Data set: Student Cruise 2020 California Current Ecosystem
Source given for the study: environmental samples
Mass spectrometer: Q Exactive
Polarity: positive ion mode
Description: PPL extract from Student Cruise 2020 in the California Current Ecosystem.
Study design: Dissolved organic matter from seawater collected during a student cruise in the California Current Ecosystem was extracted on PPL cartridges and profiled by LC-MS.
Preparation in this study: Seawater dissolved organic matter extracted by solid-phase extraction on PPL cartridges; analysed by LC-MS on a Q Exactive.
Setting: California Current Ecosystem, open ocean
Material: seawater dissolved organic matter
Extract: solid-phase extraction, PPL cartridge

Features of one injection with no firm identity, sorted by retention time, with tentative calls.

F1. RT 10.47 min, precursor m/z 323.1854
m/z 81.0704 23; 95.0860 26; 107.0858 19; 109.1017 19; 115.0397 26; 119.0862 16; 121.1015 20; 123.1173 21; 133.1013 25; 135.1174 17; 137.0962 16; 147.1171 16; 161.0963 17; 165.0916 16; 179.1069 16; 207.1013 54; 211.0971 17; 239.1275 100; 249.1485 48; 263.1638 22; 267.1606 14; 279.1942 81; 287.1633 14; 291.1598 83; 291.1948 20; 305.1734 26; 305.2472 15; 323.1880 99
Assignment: Tentative composition C18H27O5+. Confidence 0.72.
Fragment ions: 81.0704 C6H9+ | 95.0860 C7H11+ | 107.0858 C8H11+ | 109.1017 C8H13+ | 115.0397 C5H7O3+ | 119.0862 C9H11+ | 121.1015 C9H13+ | 123.1173 C9H15+ | 133.1013 C10H13+ | 135.1174 C10H15+ | 137.0962 C9H13O+ | 147.1171 C11H15+ | 161.0963 C11H13O+ | 165.0916 C10H13O2+ | 179.1069 C11H15O2+ | 207.1013 C12H15O3+ | 211.0971 C11H15O4+ | 249.1485 C15H21O3+ loss of C3H6O2 | 267.1606 C15H23O4+ loss of C3H4O | 291.1598 C17H23O4+ loss of CH4O | 323.1880 C18H27O5+ precursor

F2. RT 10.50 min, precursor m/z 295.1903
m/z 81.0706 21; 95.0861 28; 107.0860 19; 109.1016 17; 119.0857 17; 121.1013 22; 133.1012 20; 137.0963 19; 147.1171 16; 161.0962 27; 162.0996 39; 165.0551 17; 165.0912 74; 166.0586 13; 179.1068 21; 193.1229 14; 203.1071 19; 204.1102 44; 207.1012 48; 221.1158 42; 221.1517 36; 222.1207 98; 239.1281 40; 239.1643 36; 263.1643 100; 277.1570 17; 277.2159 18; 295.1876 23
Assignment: C17H27O4+; most likely C17H26O4 as [M+H]+. No structure assigned. Confidence 0.84.
Fragment ions: 81.0706 C6H9+ | 95.0861 C7H11+ | 107.0860 C8H11+ | 109.1016 C8H13+ | 119.0857 C9H11+ | 121.1013 C9H13+ | 133.1012 C10H13+ | 137.0963 C9H13O+ | 147.1171 C11H15+ | 161.0962 C11H13O+ | 165.0551 C9H9O3+ | 165.0912 C10H13O2+ | 179.1068 C11H15O2+ | 193.1229 C12H17O2+ | 239.1281 C13H19O4+ loss of C4H8 | 239.1643 C14H23O3+ loss of C3H4O | 263.1643 C16H23O3+ loss of CH4O

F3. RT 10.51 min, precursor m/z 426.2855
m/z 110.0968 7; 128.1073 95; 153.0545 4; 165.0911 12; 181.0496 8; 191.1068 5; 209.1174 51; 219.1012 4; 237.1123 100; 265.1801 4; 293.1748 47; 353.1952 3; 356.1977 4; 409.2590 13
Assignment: Tentative composition C23H40NO6+. Confidence 0.56.
Fragment ions: 153.0545 C8H9O3+ | 165.0911 C10H13O2+ | 181.0496 C9H9O4+ | 191.1068 C12H15O2+ | 209.1174 C12H17O3+ | 237.1123 C13H17O4+ | 293.1748 C17H25O4+ | 409.2590 C23H37O6+ loss of NH3

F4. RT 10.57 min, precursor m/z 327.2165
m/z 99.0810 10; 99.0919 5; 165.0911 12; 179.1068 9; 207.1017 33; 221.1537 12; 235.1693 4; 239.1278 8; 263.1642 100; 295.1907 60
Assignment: Tentative composition C18H31O5+. Confidence 0.75.
Fragment ions: 99.0810 C6H11O+ | 165.0911 C10H13O2+ | 179.1068 C11H15O2+ | 221.1537 C14H21O2+ | 239.1278 C13H19O4+ loss of C5H12O | 263.1642 C16H23O3+ loss of C2H8O2 | 295.1907 C17H27O4+ loss of CH4O

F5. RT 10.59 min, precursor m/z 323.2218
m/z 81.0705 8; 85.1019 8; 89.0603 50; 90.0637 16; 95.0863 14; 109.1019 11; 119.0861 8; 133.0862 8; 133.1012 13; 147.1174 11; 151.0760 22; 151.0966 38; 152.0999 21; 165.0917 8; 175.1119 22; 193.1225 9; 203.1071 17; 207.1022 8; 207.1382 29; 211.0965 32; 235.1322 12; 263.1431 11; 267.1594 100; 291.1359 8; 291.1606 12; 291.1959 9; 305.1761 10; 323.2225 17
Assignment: C19H31O4+; most likely C19H30O4 as [M+H]+. No structure assigned. Confidence 0.86.
Fragment ions: 81.0705 C6H9+ | 85.1019 C6H13+ | 95.0863 C7H11+ | 109.1019 C8H13+ | 119.0861 C9H11+ | 133.1012 C10H13+ | 147.1174 C11H15+ | 151.0760 C9H11O2+ | 151.0966 C6H15O4+ | 165.0917 C10H13O2+ | 175.1119 C12H15O+ | 193.1225 C12H17O2+ | 207.1022 C12H15O3+ | 207.1382 C13H19O2+ | 211.0965 C11H15O4+ | 267.1594 C15H23O4+ loss of C4H8 | 291.1959 C18H27O3+ loss of CH4O | 323.2225 C19H31O4+ precursor

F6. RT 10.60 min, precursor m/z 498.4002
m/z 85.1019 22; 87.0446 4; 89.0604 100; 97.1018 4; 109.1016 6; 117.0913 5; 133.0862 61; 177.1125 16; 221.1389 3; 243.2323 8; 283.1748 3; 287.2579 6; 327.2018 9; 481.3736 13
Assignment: Tentatively CCCCCCCCCCCOCCOCCOCCOCCOCCOCCOCCO or a related isomer (C25H52O8, [M+NH4]+). Likely class: Organooxygen compounds. Confidence 0.55.
Possible structures for C25H52O8 [M+NH4]+ (probability): CCCCCCCCCCCOCCOCCOCCOCCOCCOCCOCCO (55%) | none of these (45%)
Fragment ions: 85.1019 C6H13+ | 87.0446 C4H7O2+ | 89.0604 C4H9O2+ | 109.1016 C8H13+ | 117.0913 C6H13O2+ | 133.0862 C6H13O3+ | 177.1125 C8H17O4+ | 243.2323 C15H31O2+ | 327.2018 C14H31O8+

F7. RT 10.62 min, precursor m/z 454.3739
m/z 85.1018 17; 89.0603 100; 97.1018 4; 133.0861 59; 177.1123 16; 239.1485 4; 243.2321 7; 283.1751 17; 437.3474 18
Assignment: Tentatively CCCCCCCCCCCOCCOCCOCCOCCOCCOCCO or a related isomer (C23H48O7, [M+NH4]+). Likely class: Organooxygen compounds. Confidence 0.66.
Possible structures for C23H48O7 [M+NH4]+ (probability): CCCCCCCCCCCOCCOCCOCCOCCOCCOCCO (66%) | none of these (34%)
Fragment ions: 85.1018 C6H13+ | 89.0603 C4H9O2+ | 133.0861 C6H13O3+ | 177.1123 C8H17O4+ | 243.2321 C15H31O2+

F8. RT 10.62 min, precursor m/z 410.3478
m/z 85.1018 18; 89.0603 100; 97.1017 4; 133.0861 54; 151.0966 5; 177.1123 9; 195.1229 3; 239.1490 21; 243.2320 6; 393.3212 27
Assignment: Tentatively 2-[2-[2-[2-(2-undecoxyethoxy)ethoxy]ethoxy]ethoxy]ethanol, CCCCCCCCCCCOCCOCCOCCOCCOCCO or a related isomer (C21H44O6, [M+NH4]+). Likely class: Organooxygen compounds. Confidence 0.66.
Possible structures for C21H44O6 [M+NH4]+ (probability): 2-[2-[2-[2-(2-undecoxyethoxy)ethoxy]ethoxy]ethoxy]ethanol, CCCCCCCCCCCOCCOCCOCCOCCOCCO (66%) | CC(C)CCCCCCCCOCCOCCOCCOCCOCCO (5%) | none of these (29%)
Fragment ions: 85.1018 C6H13+ | 151.0966 C6H15O4+ | 239.1490 C10H23O6+
